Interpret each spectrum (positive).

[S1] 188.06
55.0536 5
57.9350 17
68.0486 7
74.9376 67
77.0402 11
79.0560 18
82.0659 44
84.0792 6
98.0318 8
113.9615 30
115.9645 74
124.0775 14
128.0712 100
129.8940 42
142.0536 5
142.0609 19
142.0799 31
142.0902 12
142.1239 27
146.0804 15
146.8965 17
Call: Likely inorganic or metal-containing ion. This scan alone may not settle the call. Retention time: 1.7 min.

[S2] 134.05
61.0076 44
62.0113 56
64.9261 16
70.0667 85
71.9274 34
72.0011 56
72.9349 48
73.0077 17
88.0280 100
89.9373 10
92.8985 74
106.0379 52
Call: Likely inorganic or metal-containing ion. This scan alone may not settle the call. Retention time: 1.7 min.

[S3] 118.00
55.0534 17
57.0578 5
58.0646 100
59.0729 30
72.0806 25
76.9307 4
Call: Likely inorganic or metal-containing ion. This scan alone may not settle the call. Retention time: 1.7 min.

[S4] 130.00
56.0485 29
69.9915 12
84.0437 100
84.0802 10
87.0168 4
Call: Likely inorganic or metal-containing ion. This scan alone may not settle the call. Retention time: 1.7 min.

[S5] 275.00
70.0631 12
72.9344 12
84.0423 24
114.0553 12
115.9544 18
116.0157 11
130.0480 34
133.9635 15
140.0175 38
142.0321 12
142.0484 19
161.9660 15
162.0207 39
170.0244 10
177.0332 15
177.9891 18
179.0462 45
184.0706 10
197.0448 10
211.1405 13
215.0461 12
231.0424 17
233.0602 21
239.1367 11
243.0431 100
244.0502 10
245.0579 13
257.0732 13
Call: Likely inorganic or metal-containing ion. This scan alone may not settle the call. Retention time: 1.7 min.

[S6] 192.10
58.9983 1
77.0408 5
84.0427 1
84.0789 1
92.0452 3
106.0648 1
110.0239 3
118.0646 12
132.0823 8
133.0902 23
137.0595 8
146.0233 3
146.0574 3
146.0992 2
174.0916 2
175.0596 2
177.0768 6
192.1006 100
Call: Likely inorganic or metal-containing ion. This scan alone may not settle the call. Retention time: 1.7 min.

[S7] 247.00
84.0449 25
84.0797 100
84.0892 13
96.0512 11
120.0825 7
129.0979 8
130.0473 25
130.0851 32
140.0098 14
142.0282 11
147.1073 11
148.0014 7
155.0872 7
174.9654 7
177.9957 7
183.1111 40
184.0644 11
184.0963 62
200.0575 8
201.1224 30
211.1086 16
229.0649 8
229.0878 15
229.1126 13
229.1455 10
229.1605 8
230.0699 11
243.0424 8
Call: Likely inorganic or metal-containing ion. This scan alone may not settle the call. Retention time: 1.7 min.

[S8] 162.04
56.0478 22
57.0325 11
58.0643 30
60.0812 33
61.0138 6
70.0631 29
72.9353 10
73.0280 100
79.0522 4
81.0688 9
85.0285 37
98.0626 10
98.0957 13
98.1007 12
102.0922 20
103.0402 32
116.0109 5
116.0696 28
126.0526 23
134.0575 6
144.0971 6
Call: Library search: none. No confident formula. By mass alone: 85.0285 C4H5O2+, 73.0280 C3H5O2+. Possible markers: 85.0285 (the acylcarnitine marker). Retention time: 1.7 min.

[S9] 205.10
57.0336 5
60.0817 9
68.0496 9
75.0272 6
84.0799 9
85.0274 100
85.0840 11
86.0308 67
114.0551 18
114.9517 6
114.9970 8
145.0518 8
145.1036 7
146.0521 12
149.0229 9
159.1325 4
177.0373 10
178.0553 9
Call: Likely inorganic or metal-containing ion. This scan alone may not settle the call. Retention time: 1.7 min.

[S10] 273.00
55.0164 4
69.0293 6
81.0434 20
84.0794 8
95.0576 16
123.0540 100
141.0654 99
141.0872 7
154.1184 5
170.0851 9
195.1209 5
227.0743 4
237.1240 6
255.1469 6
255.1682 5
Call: Likely inorganic or metal-containing ion. This scan alone may not settle the call. Retention time: 1.7 min.

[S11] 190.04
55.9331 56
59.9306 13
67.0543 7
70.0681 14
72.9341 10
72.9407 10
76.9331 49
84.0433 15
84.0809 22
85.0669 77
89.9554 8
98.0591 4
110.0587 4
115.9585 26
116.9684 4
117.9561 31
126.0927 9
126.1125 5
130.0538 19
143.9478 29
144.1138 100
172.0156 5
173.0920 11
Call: Likely inorganic or metal-containing ion. This scan alone may not settle the call. Retention time: 1.7 min.

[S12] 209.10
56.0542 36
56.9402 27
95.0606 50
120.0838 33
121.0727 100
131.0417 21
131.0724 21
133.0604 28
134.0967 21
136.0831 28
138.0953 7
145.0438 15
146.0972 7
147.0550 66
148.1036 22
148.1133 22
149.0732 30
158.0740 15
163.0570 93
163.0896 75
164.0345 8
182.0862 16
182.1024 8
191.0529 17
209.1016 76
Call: Likely inorganic or metal-containing ion. This scan alone may not settle the call. Retention time: 1.7 min.

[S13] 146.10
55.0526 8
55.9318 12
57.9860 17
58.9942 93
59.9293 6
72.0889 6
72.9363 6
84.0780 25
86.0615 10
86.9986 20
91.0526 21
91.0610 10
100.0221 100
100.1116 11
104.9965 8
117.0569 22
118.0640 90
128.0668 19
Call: Likely inorganic or metal-containing ion. This scan alone may not settle the call. Retention time: 1.7 min.

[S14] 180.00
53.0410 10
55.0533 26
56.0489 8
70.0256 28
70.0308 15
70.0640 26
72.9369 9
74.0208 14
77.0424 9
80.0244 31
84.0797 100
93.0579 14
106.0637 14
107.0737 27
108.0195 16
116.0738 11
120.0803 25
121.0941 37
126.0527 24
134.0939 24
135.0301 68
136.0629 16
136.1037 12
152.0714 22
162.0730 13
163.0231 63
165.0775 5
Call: Likely inorganic or metal-containing ion. This scan alone may not settle the call. Retention time: 1.7 min.

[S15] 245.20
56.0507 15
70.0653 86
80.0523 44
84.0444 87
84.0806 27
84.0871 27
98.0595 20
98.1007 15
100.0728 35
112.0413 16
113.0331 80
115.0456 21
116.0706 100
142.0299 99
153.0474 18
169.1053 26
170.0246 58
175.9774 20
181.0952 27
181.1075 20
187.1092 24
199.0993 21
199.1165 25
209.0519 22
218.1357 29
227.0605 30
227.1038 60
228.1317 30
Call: Likely inorganic or metal-containing ion. This scan alone may not settle the call. Retention time: 1.7 min.

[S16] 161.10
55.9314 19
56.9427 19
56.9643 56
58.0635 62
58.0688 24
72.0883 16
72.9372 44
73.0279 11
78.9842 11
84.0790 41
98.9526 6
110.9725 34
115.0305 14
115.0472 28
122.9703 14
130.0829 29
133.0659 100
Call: Likely inorganic or metal-containing ion. This scan alone may not settle the call. Retention time: 1.7 min.

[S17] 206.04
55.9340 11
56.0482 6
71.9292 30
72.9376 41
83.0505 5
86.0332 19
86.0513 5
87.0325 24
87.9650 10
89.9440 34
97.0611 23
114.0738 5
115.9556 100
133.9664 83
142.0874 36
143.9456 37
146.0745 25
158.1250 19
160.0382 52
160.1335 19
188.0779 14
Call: Likely inorganic or metal-containing ion. This scan alone may not settle the call. Retention time: 1.7 min.

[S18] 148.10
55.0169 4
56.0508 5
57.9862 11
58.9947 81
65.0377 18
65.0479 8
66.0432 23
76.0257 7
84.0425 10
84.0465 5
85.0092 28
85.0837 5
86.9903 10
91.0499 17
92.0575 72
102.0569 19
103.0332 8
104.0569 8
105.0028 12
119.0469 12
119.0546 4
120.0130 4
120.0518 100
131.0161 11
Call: Likely inorganic or metal-containing ion. This scan alone may not settle the call. Retention time: 1.7 min.

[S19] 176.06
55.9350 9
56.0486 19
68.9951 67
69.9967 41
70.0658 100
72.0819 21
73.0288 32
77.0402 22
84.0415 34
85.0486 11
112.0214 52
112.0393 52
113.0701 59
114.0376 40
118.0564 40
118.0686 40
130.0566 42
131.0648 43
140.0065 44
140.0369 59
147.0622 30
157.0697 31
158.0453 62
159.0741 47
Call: Likely inorganic or metal-containing ion. This scan alone may not settle the call. Retention time: 1.7 min.

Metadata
Sample origin: Mus musculus
Mass spectrometer: ABI Sciex 5600 TripleTOF
Preparation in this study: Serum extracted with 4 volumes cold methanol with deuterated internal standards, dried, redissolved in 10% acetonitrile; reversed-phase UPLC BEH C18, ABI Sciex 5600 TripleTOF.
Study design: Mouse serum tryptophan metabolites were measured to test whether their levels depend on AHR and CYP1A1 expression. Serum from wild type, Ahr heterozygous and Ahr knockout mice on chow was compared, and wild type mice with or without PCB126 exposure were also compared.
Sample: treatment: none (chow diet); genotype: Ahr heterozygous (Ahr+/-); material: serum
Study: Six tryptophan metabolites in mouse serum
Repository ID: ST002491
